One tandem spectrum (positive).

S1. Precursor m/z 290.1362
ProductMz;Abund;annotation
114.0914;28;C6H12NO+
169.0861;41;C9H13O3+
179.0677;111;C8H12NaO3+
208.0969;64;C11H14NO3+
226.1079;48;C11H16NO4+
245.0926;32;
245.1145;76;C13H18NaO3+
272.1259;32;C14H19NNaO3+
273.1096;497;C14H18NaO4+
290.1361;1000;C14H21NNaO4+ (precursor)
Interpretation: Tentative composition C14H21NNaO4+. Estimated probability 0.81. Retention 1.5 min.

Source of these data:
Organism: Streptomyces sp. BK042
Mass spectrometer: Q Exactive
Preparation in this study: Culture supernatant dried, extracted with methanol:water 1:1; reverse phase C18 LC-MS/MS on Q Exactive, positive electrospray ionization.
Material: culture supernatant
Medium: R2A
Method: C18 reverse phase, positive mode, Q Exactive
Extract: methanol-water (1:1)
Strain: Streptomyces sp. BK042
Title: Populus trees 153 microbial isolates
MassIVE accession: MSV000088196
